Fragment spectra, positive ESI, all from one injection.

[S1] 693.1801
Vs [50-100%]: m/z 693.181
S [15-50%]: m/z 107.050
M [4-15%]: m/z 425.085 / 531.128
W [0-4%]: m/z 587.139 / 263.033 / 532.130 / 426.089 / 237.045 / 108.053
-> Precursor loses C6H10O5 to 531.128. Small ions: 107.050 C7H7O+. Formula: undetermined. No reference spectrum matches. Observed at 583 s.

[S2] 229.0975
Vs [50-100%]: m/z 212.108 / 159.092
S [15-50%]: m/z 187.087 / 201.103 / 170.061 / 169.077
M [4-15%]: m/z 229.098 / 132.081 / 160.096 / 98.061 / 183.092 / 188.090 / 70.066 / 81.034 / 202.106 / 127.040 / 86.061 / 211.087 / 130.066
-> Precursor loses CO to 201.103, C2H2O to 187.087, C2H4O2 to 169.077. The ion is C13H13N2O2+. Estimated probability 1.00. Observed at 583 s.
Possible structures for C13H14N2O3 [M+H-H2O]+ (probability): N-Acetyltryptophan, CC(=O)NC(Cc1c[nH]c2ccccc12)C(=O)O 24%; other 76%

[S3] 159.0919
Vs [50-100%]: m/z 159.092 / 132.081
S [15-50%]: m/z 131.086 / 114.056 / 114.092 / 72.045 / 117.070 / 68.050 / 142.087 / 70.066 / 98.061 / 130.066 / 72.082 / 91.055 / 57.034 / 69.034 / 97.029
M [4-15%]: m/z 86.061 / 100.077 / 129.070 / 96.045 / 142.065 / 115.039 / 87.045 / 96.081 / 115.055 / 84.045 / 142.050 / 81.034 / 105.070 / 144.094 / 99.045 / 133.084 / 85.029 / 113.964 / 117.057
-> Precursor loses NH3 to 142.065, HCN to 132.081. C10H11N2+; most likely C10H10N2 as [M+H]+. No structure assigned. Observed at 584 s.

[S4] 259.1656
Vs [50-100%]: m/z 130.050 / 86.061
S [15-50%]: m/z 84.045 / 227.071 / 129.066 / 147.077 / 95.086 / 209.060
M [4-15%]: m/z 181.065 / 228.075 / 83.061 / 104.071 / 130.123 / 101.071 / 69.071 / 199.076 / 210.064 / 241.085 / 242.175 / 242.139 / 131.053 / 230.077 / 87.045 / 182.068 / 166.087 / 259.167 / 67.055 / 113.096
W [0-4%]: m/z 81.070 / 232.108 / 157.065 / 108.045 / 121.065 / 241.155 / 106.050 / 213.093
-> Precursor loses C5H7NO3 to 130.123. [M+H]+ of C12H22N2O4; probably Gln-C7:0, CCCCCCC(=O)NC(CCC(N)=O)C(=O)O or a near isomer. Estimated probability 0.76. Observed at 584 s.
Possible structures for C12H22N2O4 [M+H]+ (probability): 4-methylhexanoylglutamine, CCC(C)CCC(=O)NC(CCC(N)=O)C(=O)O 5%; Gln-C7:0, CCCCCCC(=O)NC(CCC(N)=O)C(=O)O 5%; other 90%

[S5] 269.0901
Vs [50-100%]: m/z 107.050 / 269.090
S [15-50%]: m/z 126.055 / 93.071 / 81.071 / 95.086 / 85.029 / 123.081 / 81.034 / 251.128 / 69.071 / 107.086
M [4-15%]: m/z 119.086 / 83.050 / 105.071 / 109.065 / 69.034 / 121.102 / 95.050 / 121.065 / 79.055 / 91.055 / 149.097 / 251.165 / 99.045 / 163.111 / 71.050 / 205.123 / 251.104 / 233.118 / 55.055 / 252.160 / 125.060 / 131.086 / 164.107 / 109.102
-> Best ion formula, uncertain: C13H14N2NaO3+. Another ion of the same compound would help confirm this. Estimated probability 0.77. Observed at 584 s.

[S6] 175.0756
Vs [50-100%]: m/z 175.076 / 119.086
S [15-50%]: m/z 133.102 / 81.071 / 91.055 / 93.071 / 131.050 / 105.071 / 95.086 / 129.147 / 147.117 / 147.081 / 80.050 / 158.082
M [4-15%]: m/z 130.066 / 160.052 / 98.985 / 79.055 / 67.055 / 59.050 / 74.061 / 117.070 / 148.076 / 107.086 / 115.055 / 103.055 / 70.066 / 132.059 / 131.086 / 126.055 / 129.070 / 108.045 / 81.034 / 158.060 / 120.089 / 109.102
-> Precursor loses CO to 147.081, CO2 to 131.086, CH2O2 to 129.070, C2H4O2 to 115.055. Small ions: 119.086 C9H11+, 91.055 C7H7+, 81.071 C6H9+. Often a marker: 91.055 (benzyl or tropylium); isomers are possible. Formula: undetermined. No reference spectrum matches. Observed at 584 s.

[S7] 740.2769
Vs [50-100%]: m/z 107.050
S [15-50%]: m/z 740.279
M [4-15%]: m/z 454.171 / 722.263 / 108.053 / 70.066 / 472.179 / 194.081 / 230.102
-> Best ion formula, uncertain: C34H46NO17+. Estimated probability 0.65. Observed at 585 s.

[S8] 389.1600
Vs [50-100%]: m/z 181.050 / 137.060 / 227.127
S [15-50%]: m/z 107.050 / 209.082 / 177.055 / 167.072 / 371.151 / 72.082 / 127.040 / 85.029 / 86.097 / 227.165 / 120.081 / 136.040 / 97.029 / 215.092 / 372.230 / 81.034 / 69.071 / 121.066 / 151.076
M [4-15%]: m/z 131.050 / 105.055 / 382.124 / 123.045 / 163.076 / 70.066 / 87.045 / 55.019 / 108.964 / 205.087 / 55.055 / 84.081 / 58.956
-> Precursor loses H2O to 371.151. Small ions: 167.072 C9H11O3+, 127.040 C6H7O3+, 107.050 C7H7O+. Formula: undetermined. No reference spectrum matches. Observed at 585 s.

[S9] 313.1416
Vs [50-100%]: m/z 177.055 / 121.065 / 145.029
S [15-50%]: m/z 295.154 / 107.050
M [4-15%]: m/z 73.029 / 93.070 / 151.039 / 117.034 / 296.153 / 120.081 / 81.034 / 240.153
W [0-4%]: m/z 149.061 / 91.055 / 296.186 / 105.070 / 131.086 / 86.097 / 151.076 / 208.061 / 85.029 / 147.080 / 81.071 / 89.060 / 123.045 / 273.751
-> Best ion formula, uncertain: C14H26KO5+. Another ion of the same compound would help confirm this. Observed at 586 s.

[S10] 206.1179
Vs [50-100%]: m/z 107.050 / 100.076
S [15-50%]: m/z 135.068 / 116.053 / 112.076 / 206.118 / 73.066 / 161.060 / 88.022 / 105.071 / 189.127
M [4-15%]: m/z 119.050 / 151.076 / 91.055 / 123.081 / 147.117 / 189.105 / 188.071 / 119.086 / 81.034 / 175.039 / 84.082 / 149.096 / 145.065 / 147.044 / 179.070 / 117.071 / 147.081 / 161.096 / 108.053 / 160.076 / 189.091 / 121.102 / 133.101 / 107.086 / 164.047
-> Precursor loses C2H7N to 161.060, C3H9N to 147.044. C12H16NO2+; most likely C12H15NO2 as [M+H]+. No structure assigned. Estimated probability 0.80. Observed at 586 s.

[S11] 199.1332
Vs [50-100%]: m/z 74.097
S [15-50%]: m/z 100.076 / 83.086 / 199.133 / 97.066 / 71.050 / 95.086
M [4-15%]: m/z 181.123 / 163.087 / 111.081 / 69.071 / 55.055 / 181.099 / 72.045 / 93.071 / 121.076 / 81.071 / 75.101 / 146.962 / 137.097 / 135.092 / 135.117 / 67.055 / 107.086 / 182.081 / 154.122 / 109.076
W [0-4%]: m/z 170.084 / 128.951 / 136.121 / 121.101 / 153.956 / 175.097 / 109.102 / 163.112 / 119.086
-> Precursor loses H2O to 181.123. C11H19O3+; most likely C11H18O3 as [M+H]+. No structure assigned. Observed at 586 s.

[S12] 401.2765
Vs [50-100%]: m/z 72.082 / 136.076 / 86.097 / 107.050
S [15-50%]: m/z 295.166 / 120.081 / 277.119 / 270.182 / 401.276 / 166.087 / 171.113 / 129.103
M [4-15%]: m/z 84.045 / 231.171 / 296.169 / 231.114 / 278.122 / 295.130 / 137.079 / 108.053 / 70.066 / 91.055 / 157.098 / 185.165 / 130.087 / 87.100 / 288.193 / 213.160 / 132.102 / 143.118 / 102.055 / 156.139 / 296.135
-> Best ion formula, uncertain: C19H37N4O5+. The call may need more than this one scan. Estimated probability 0.74. Observed at 586 s.

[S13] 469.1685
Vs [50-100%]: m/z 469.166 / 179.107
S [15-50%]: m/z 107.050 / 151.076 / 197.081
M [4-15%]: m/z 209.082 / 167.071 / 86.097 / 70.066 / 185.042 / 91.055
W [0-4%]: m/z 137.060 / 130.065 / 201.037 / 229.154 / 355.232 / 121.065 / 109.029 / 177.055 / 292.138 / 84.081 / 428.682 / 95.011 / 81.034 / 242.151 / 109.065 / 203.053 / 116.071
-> Small ions: 107.050 C7H7O+, 86.097 C5H12N+, 70.066 C4H8N+. Often a marker: 86.097 (leucine or isoleucine immonium), 70.066 (proline immonium); isomers are possible. Formula: undetermined. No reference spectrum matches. Observed at 586 s.

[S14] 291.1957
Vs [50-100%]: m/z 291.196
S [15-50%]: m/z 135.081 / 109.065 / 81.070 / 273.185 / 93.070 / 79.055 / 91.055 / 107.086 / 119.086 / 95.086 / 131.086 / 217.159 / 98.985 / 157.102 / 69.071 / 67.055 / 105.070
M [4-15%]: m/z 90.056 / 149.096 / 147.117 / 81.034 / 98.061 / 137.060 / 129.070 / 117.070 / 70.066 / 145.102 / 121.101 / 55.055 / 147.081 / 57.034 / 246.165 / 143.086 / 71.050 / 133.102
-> Precursor loses H2O to 273.185. Small ions: 135.081 C9H11O+, 109.065 C7H9O+, 81.070 C6H9+. Formula: undetermined. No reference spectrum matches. Observed at 587 s.

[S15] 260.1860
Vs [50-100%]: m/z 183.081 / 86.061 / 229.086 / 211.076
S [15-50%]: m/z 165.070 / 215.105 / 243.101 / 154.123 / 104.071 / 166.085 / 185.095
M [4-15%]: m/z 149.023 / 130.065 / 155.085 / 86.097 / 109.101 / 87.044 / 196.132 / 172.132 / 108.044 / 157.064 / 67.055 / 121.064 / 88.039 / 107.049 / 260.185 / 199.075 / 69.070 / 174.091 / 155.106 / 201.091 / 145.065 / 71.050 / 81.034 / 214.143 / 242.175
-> Best ion formula, uncertain: C13H26NO4+. This scan alone may not settle the call. Much of the strong signal is not assigned to this ion. Observed at 587 s.

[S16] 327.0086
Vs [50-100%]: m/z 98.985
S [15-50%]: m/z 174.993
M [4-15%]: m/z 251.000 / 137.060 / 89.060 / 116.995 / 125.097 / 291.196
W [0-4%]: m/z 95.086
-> Best ion formula, uncertain: C9H19Cl3O4P+. Observed at 587 s.

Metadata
Organism or sample type: Cyrtopodium glutiniferum
Mass spectrometer: Q Exactive Plus
Preparation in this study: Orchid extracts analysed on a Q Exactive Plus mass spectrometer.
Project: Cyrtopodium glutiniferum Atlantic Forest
